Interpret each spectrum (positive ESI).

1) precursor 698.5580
peak_mz=109.1006 | rel=8 | label=C8H13+;
peak_mz=123.1162 | rel=6 | label=C9H15+;
peak_mz=135.1198 | rel=6;
peak_mz=137.1319 | rel=10 | label=C10H17+;
peak_mz=149.1303 | rel=8;
peak_mz=163.0759 | rel=6 | label=C10H11O2+;
peak_mz=163.1489 | rel=8;
peak_mz=181.0488 | rel=16 | label=C9H9O4+;
peak_mz=189.1619 | rel=6 | label=C14H21+;
peak_mz=191.1783 | rel=8 | label=C14H23+;
peak_mz=203.1780 | rel=8 | label=C15H23+;
peak_mz=205.1954 | rel=7 | label=C15H25+;
peak_mz=209.0820 | rel=9;
peak_mz=219.2101 | rel=7 | label=C16H27+;
peak_mz=235.0603 | rel=6 | label=C12H11O5+;
peak_mz=253.0701 | rel=100 | label=C12H13O6+;
peak_mz=254.0750 | rel=13;
peak_mz=271.0811 | rel=10 | label=C12H15O7+;
peak_mz=271.2307 | rel=11;
peak_mz=309.1322 | rel=34 | label=C16H21O6+;
peak_mz=310.1349 | rel=7;
peak_mz=327.1431 | rel=51 | label=C16H23O7+;
peak_mz=328.1464 | rel=10;
peak_mz=383.2088 | rel=6;
peak_mz=407.3665 | rel=39;
peak_mz=408.3670 | rel=7;
peak_mz=409.3809 | rel=34;
peak_mz=410.3837 | rel=8;
peak_mz=425.3765 | rel=9;
peak_mz=426.3809 | rel=6;
peak_mz=427.3913 | rel=62;
peak_mz=428.3953 | rel=19;
peak_mz=439.2672 | rel=30;
peak_mz=440.2666 | rel=6;
peak_mz=551.3926 | rel=6;
peak_mz=663.6075 | rel=7
What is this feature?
C40H76NO8+; most likely C40H72O8 as [M+NH4]+. No structure assigned. This scan alone may not settle the call. Confidence 0.79. Observed at 19.0 min.

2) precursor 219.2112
peak_mz=81.0702 | rel=5 | label=C6H9+;
peak_mz=83.0845 | rel=2 | label=C6H11+;
peak_mz=85.0401 | rel=3;
peak_mz=93.0767 | rel=3;
peak_mz=95.0864 | rel=11 | label=C7H11+;
peak_mz=97.0910 | rel=3;
peak_mz=97.1066 | rel=2;
peak_mz=98.1102 | rel=5;
peak_mz=109.1005 | rel=26 | label=C8H13+;
peak_mz=109.1205 | rel=6;
peak_mz=110.0381 | rel=1;
peak_mz=110.9952 | rel=2;
peak_mz=111.1148 | rel=10;
peak_mz=111.1376 | rel=2;
peak_mz=112.8839 | rel=2;
peak_mz=121.1031 | rel=4;
peak_mz=123.1157 | rel=24 | label=C9H15+ (loss of C7H12);
peak_mz=135.1162 | rel=10 | label=C10H15+ (loss of C6H12);
peak_mz=136.1175 | rel=2;
peak_mz=137.1027 | rel=2;
peak_mz=137.1306 | rel=3;
peak_mz=145.0998 | rel=1;
peak_mz=149.1322 | rel=14;
peak_mz=158.9746 | rel=2;
peak_mz=161.1324 | rel=2 | label=C12H17+ (loss of C4H10);
peak_mz=162.1332 | rel=2;
peak_mz=163.1457 | rel=10;
peak_mz=164.1513 | rel=3;
peak_mz=177.1705 | rel=2;
peak_mz=184.1304 | rel=2;
peak_mz=193.8864 | rel=2;
peak_mz=201.1387 | rel=2;
peak_mz=219.2095 | rel=100 | label=C16H27+ (precursor)
Identity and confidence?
Tentative composition C16H27+. This scan alone may not settle the call. Confidence 0.90. Observed at 19.1 min.

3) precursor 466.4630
peak_mz=83.0863 | rel=4 | label=C6H11+;
peak_mz=95.0128 | rel=2;
peak_mz=95.0847 | rel=15 | label=C7H11+;
peak_mz=97.1002 | rel=7 | label=C7H13+;
peak_mz=109.1007 | rel=24 | label=C8H13+;
peak_mz=111.1168 | rel=10 | label=C8H15+;
peak_mz=113.0230 | rel=22;
peak_mz=114.0256 | rel=2;
peak_mz=121.1010 | rel=3;
peak_mz=123.1158 | rel=9 | label=C9H15+;
peak_mz=125.1323 | rel=4 | label=C9H17+;
peak_mz=135.1170 | rel=6 | label=C10H15+;
peak_mz=137.1323 | rel=4;
peak_mz=149.1318 | rel=14;
peak_mz=153.1637 | rel=2;
peak_mz=161.1335 | rel=2;
peak_mz=163.1483 | rel=18 | label=C12H19+;
peak_mz=167.1783 | rel=2;
peak_mz=175.1471 | rel=2;
peak_mz=177.1625 | rel=3;
peak_mz=189.1627 | rel=6 | label=C14H21+;
peak_mz=191.1785 | rel=100 | label=C14H23+;
peak_mz=193.1911 | rel=2;
peak_mz=197.1556 | rel=2;
peak_mz=203.1785 | rel=10 | label=C15H23+;
peak_mz=205.1940 | rel=36 | label=C15H25+;
peak_mz=211.1698 | rel=2;
peak_mz=217.1951 | rel=6 | label=C16H25+;
peak_mz=219.2109 | rel=70 | label=C16H27+;
peak_mz=231.2102 | rel=3;
peak_mz=245.2305 | rel=2;
peak_mz=409.3828 | rel=41;
peak_mz=431.4231 | rel=6 | label=C30H55O+ (loss of H2O + NH3);
peak_mz=432.4377 | rel=2;
peak_mz=433.2974 | rel=5;
peak_mz=449.4349 | rel=8 | label=C30H57O2+ (loss of NH3)
Annotation?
Tentative composition C30H60NO2+. Confidence 0.67. Observed at 19.1 min.

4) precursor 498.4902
peak_mz=81.0714 | rel=2;
peak_mz=83.0856 | rel=4 | label=C6H11+;
peak_mz=85.1032 | rel=3;
peak_mz=95.0846 | rel=3;
peak_mz=97.1013 | rel=5 | label=C7H13+;
peak_mz=109.1037 | rel=1;
peak_mz=111.1169 | rel=3;
peak_mz=113.1305 | rel=1;
peak_mz=123.1173 | rel=3;
peak_mz=125.1302 | rel=1;
peak_mz=137.1323 | rel=1;
peak_mz=139.1489 | rel=2;
peak_mz=141.1279 | rel=3;
peak_mz=151.1469 | rel=1;
peak_mz=155.1401 | rel=1;
peak_mz=169.1558 | rel=5;
peak_mz=179.1809 | rel=1;
peak_mz=181.1912 | rel=1;
peak_mz=193.1965 | rel=1;
peak_mz=203.1803 | rel=4;
peak_mz=207.2111 | rel=2;
peak_mz=241.2475 | rel=1;
peak_mz=277.2848 | rel=1;
peak_mz=403.4310 | rel=5 | label=C29H55+ (loss of C2H9NO3);
peak_mz=421.4397 | rel=41 | label=C29H57O+ (loss of C2H7NO2);
peak_mz=422.4411 | rel=13;
peak_mz=423.4015 | rel=2;
peak_mz=423.4523 | rel=2;
peak_mz=439.4485 | rel=3;
peak_mz=479.5121 | rel=2;
peak_mz=480.5216 | rel=1;
peak_mz=481.4611 | rel=100 | label=C31H61O3+ (loss of NH3);
peak_mz=482.3423 | rel=1;
peak_mz=482.4639 | rel=36;
peak_mz=483.4622 | rel=7;
peak_mz=496.5133 | rel=2
Best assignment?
C31H64NO3+; most likely C31H60O3 as [M+NH4]+. No structure assigned. Confidence 0.90. Observed at 19.0 min.

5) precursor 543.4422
peak_mz=97.1010 | rel=2;
peak_mz=111.1160 | rel=2;
peak_mz=137.0598 | rel=5 | label=C8H9O2+;
peak_mz=145.0291 | rel=5 | label=C9H5O2+;
peak_mz=177.0545 | rel=100 | label=C10H9O3+;
peak_mz=178.0576 | rel=11;
peak_mz=179.0650 | rel=3;
peak_mz=195.0649 | rel=94 | label=C10H11O4+;
peak_mz=196.0687 | rel=10;
peak_mz=197.0729 | rel=2;
peak_mz=541.4651 | rel=1;
peak_mz=543.4393 | rel=16 | label=C35H59O4+ (precursor)
Annotation?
Tentative composition C35H59O4+. This ion alone may not settle the call. Confidence 0.89. Observed at 19.2 min.

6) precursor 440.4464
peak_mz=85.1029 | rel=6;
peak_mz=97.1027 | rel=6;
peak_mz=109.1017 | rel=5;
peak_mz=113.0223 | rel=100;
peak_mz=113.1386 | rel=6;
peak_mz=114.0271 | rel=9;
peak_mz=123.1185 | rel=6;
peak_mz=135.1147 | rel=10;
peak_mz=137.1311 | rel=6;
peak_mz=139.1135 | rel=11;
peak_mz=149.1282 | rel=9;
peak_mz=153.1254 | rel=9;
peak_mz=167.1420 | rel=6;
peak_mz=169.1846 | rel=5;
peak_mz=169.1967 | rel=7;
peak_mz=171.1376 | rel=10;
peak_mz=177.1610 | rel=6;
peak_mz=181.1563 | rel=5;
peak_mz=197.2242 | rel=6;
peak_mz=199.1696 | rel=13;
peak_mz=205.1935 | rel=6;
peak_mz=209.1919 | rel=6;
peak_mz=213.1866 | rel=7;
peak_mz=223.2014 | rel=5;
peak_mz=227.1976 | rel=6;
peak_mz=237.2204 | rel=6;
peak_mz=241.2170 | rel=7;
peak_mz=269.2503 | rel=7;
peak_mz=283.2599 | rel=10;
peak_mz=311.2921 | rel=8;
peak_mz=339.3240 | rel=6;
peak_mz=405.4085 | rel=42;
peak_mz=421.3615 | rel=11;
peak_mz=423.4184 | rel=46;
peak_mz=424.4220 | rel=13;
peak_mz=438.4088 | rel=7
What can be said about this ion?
C28H58NO2+; most likely C28H54O2 as [M+NH4]+. No structure assigned. Much of the strong signal is not assigned to this ion. Observed at 19.0 min.

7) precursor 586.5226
peak_mz=81.0697 | rel=95 | label=C6H9+;
peak_mz=83.0891 | rel=15;
peak_mz=95.0849 | rel=33 | label=C7H11+;
peak_mz=97.1009 | rel=16 | label=C7H13+;
peak_mz=102.0930 | rel=19;
peak_mz=105.0684 | rel=18 | label=C8H9+;
peak_mz=107.0874 | rel=50;
peak_mz=109.1008 | rel=60 | label=C8H13+;
peak_mz=119.0841 | rel=40 | label=C9H11+;
peak_mz=121.0999 | rel=78 | label=C9H13+;
peak_mz=123.1147 | rel=56;
peak_mz=127.1135 | rel=23;
peak_mz=133.1024 | rel=54;
peak_mz=135.1166 | rel=98 | label=C10H15+;
peak_mz=147.1171 | rel=59 | label=C11H15+;
peak_mz=149.1312 | rel=91;
peak_mz=153.1297 | rel=21;
peak_mz=159.1149 | rel=17;
peak_mz=161.1306 | rel=60;
peak_mz=163.1465 | rel=49 | label=C12H19+;
peak_mz=173.1320 | rel=42 | label=C13H17+;
peak_mz=175.1492 | rel=36;
peak_mz=176.1498 | rel=15;
peak_mz=177.1621 | rel=57 | label=C13H21+;
peak_mz=179.1767 | rel=15;
peak_mz=189.1614 | rel=55;
peak_mz=190.1660 | rel=18;
peak_mz=191.1767 | rel=29;
peak_mz=201.1627 | rel=37 | label=C15H21+;
peak_mz=203.1771 | rel=91;
peak_mz=215.1779 | rel=66 | label=C16H23+;
peak_mz=216.1897 | rel=25;
peak_mz=229.1958 | rel=19 | label=C17H25+;
peak_mz=271.2398 | rel=100 | label=C20H31+;
peak_mz=272.2425 | rel=35;
peak_mz=289.2524 | rel=36 | label=C20H33O+
Which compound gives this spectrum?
C38H68NO3+; most likely C38H64O3 as [M+NH4]+. No structure assigned. Class: Prenol lipids. Confidence 0.88. Observed at 18.9 min.
Candidates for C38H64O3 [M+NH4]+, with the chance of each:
- CC(C)=CCCC(C)=CCCC(C)=CCCC(C)=CCCC(C)=CCCC(C)=CCCC(C)=CCOCC(O)CO 0.10
- other 0.90

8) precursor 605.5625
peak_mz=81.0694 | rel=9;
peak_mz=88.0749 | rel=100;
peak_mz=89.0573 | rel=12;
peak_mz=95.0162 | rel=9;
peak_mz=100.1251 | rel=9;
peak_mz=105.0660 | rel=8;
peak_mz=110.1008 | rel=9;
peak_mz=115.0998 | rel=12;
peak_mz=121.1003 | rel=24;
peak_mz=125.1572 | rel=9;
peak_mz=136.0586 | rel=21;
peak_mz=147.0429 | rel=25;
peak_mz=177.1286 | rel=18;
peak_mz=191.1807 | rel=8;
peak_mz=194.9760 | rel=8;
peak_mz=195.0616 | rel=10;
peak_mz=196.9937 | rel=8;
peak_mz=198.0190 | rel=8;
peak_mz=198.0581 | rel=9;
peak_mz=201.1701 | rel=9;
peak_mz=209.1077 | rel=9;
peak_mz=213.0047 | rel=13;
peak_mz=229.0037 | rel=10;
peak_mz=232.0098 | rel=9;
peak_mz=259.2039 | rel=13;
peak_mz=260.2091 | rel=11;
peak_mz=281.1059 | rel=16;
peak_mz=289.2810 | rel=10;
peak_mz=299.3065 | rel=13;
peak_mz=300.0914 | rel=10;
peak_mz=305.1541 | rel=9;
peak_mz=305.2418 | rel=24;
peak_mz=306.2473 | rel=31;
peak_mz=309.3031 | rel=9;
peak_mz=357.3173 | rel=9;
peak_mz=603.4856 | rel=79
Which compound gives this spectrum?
Composition C38H73N2O3+; not identified further. This ion alone may not settle the call. Observed at 19.3 min.

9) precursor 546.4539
peak_mz=83.0857 | rel=1;
peak_mz=97.1005 | rel=2;
peak_mz=111.1162 | rel=2;
peak_mz=137.0593 | rel=6 | label=C8H9O2+;
peak_mz=145.0278 | rel=5 | label=C9H5O2+;
peak_mz=177.0545 | rel=97 | label=C10H9O3+;
peak_mz=178.0571 | rel=12;
peak_mz=179.0668 | rel=4;
peak_mz=195.0653 | rel=100 | label=C10H11O4+;
peak_mz=196.0679 | rel=11;
peak_mz=197.0697 | rel=1;
peak_mz=207.0640 | rel=1;
peak_mz=529.4241 | rel=31 | label=C34H57O4+ (loss of NH3);
peak_mz=530.4267 | rel=13;
peak_mz=531.4299 | rel=2
Which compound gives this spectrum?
C34H60NO4+; most likely C34H56O4 as [M+NH4]+. No structure assigned. Class: Cinnamic acids and derivatives. Confidence 0.88. Observed at 18.8 min.

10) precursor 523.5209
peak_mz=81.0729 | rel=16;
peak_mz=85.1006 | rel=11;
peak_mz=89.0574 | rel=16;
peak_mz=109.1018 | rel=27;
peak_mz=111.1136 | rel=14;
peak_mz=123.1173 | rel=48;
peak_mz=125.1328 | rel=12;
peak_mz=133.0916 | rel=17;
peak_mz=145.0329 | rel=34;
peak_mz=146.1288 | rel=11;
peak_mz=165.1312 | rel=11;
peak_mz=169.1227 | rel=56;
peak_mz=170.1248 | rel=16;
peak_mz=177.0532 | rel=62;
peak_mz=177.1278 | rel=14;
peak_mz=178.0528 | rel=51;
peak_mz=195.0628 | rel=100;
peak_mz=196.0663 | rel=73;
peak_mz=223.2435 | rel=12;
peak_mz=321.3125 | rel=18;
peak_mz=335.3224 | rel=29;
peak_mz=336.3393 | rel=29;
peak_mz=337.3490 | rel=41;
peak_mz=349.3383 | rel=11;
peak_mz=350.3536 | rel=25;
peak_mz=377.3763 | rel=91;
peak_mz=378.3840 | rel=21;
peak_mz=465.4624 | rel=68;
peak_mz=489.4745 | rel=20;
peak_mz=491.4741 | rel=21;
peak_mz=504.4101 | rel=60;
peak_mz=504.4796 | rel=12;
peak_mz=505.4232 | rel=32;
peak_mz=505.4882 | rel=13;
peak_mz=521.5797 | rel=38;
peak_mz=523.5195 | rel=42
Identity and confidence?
Composition C33H67N2O2+; not identified further. This ion alone may not settle the call. Observed at 18.9 min.

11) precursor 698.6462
peak_mz=95.0845 | rel=23 | label=C7H11+;
peak_mz=107.0853 | rel=14 | label=C8H11+;
peak_mz=109.1014 | rel=32 | label=C8H13+;
peak_mz=119.0860 | rel=13 | label=C9H11+;
peak_mz=121.1017 | rel=28 | label=C9H13+;
peak_mz=123.1169 | rel=29 | label=C9H15+;
peak_mz=127.1112 | rel=15 | label=C8H15O+;
peak_mz=133.1021 | rel=15;
peak_mz=135.1157 | rel=54 | label=C10H15+;
peak_mz=137.1314 | rel=18 | label=C10H17+;
peak_mz=147.1175 | rel=25 | label=C11H15+;
peak_mz=149.1323 | rel=49;
peak_mz=159.1155 | rel=12 | label=C12H15+;
peak_mz=161.1339 | rel=19;
peak_mz=163.1481 | rel=30 | label=C12H19+;
peak_mz=173.1331 | rel=16 | label=C13H17+;
peak_mz=175.1487 | rel=23 | label=C13H19+;
peak_mz=177.1624 | rel=47 | label=C13H21+;
peak_mz=189.1648 | rel=38;
peak_mz=191.1785 | rel=68 | label=C14H23+;
peak_mz=201.1659 | rel=17;
peak_mz=203.1796 | rel=48 | label=C15H23+;
peak_mz=205.1960 | rel=16 | label=C15H25+;
peak_mz=215.1783 | rel=18 | label=C16H23+;
peak_mz=217.1949 | rel=52 | label=C16H25+;
peak_mz=229.1935 | rel=11 | label=C17H25+;
peak_mz=231.2106 | rel=32 | label=C17H27+;
peak_mz=257.2231 | rel=13;
peak_mz=259.2387 | rel=13;
peak_mz=271.2404 | rel=14 | label=C20H31+;
peak_mz=285.2602 | rel=12;
peak_mz=407.3646 | rel=70;
peak_mz=408.3718 | rel=25 | label=C30H48+•;
peak_mz=425.3796 | rel=100 | label=C30H49O+;
peak_mz=426.3787 | rel=29;
peak_mz=427.3893 | rel=14 | label=C30H51O+
Annotation?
C46H84NO3+; most likely C46H80O3 as [M+NH4]+. No structure assigned. Confidence 0.85. Observed at 19.3 min.
Candidates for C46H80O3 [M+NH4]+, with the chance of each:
- C=C(C)C1CCC2(C)CCC3(C)C(CCC4C5(C)C(OC(=O)CCCCCCCCCCCCCCC)CC(O)C(C)(C)C5CCC43C)C12 0.08
- C=C(C)C1CCC2(C)C(OC(=O)CCCCCCCCCCCCCCC)CC3(C)C(CCC4C5(C)CCC(O)C(C)(C)C5CCC43C)C12 0.04
- other 0.88

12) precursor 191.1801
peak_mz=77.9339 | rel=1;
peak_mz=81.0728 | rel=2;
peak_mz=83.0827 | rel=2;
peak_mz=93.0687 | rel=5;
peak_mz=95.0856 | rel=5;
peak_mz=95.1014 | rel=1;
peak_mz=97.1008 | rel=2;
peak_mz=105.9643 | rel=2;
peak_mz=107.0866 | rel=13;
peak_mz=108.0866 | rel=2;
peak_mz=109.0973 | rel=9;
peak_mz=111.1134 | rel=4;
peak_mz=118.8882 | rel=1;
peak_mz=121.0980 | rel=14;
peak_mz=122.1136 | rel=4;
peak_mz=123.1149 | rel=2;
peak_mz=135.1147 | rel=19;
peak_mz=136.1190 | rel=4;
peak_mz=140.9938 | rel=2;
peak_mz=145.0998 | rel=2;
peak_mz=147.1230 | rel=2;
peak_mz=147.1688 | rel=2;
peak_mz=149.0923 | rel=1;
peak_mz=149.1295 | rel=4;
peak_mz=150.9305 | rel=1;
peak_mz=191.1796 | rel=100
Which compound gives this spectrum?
Composition C14H23+; not identified further. This scan alone may not settle the call. Observed at 19.1 min.

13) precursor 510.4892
peak_mz=95.0848 | rel=1;
peak_mz=97.1018 | rel=2;
peak_mz=109.0993 | rel=2;
peak_mz=123.0789 | rel=1;
peak_mz=123.1155 | rel=1;
peak_mz=135.1162 | rel=1;
peak_mz=141.0908 | rel=2;
peak_mz=149.0954 | rel=2;
peak_mz=151.1113 | rel=3;
peak_mz=153.1277 | rel=2;
peak_mz=171.1379 | rel=3;
peak_mz=239.2356 | rel=3;
peak_mz=323.3299 | rel=100 | label=C22H43O+;
peak_mz=324.3321 | rel=31;
peak_mz=325.3350 | rel=4;
peak_mz=341.3413 | rel=4 | label=C22H45O2+;
peak_mz=351.3576 | rel=2;
peak_mz=475.4520 | rel=2;
peak_mz=491.4106 | rel=3;
peak_mz=492.4199 | rel=1;
peak_mz=493.4594 | rel=13 | label=C32H61O3+ (loss of NH3);
peak_mz=494.4617 | rel=7;
peak_mz=510.4854 | rel=2 | label=C32H64NO3+ (precursor)
Identity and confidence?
Tentative composition C32H64NO3+. Confidence 0.81. Observed at 19.2 min.

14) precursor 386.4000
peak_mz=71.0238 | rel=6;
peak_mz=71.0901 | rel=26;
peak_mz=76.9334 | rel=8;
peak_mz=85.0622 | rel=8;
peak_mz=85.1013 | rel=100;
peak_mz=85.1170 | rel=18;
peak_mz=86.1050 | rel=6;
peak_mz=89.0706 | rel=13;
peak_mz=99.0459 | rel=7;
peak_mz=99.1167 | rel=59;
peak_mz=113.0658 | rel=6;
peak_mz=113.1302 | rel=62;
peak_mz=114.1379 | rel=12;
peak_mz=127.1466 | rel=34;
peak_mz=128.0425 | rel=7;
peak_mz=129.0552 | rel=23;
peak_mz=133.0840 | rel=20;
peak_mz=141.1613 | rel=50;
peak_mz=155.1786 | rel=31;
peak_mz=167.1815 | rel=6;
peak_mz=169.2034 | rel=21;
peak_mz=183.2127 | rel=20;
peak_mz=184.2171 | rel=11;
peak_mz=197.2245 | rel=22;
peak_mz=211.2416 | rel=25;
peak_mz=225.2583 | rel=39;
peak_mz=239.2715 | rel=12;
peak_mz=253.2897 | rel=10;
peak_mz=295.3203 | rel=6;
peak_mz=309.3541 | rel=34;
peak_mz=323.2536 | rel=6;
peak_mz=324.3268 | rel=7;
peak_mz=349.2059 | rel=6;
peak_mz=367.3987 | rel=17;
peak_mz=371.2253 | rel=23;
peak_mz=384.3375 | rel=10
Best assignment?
[M+NH4]+ of C24H48O2; a weak lead is lignoceric acid, CCCCCCCCCCCCCCCCCCCCCCCC(=O)O or something close to it. Observed at 19.0 min.

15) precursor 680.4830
peak_mz=191.1793 | rel=3;
peak_mz=409.3826 | rel=6 | label=C30H49+;
peak_mz=410.3844 | rel=1;
peak_mz=495.2646 | rel=1;
peak_mz=551.3287 | rel=5 | label=C34H48O4P+;
peak_mz=552.3312 | rel=2;
peak_mz=607.3913 | rel=22 | label=C38H56O4P+ (loss of C4H11N);
peak_mz=608.3949 | rel=9;
peak_mz=609.3975 | rel=2;
peak_mz=663.4553 | rel=100 | label=C42H64O4P+ (loss of NH3);
peak_mz=664.4575 | rel=38;
peak_mz=665.4607 | rel=9
What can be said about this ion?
Tentative composition C42H67NO4P+. This ion alone may not settle the call. Confidence 0.89. Observed at 19.3 min.

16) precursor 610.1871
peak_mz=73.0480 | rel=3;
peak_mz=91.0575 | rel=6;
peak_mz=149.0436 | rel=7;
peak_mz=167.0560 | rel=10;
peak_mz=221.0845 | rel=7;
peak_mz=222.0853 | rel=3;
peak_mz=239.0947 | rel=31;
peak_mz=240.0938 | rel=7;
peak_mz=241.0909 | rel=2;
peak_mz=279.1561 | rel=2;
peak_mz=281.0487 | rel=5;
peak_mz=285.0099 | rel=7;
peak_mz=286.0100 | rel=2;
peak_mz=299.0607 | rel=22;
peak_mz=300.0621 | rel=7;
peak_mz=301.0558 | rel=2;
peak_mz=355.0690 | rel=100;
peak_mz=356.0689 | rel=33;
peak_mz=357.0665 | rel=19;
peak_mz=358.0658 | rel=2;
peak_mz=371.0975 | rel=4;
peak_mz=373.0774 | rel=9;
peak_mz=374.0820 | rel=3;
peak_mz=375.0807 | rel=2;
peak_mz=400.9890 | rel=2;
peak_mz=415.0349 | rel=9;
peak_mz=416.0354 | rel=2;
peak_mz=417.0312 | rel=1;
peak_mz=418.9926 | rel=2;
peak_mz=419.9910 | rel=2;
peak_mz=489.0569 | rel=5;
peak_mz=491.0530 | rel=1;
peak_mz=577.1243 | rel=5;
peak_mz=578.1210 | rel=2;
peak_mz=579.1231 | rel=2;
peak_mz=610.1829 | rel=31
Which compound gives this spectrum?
Reads as siloxane background ion. Confidence 0.95. Observed at 18.9 min.

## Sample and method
Organism: Euphorbia hirta
Mass spectrometer: Maxis II q-TOF
Preparation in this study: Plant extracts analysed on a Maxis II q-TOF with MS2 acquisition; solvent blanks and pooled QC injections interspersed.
Sample metadata: material: stem
Title: Various plant parts
Accession: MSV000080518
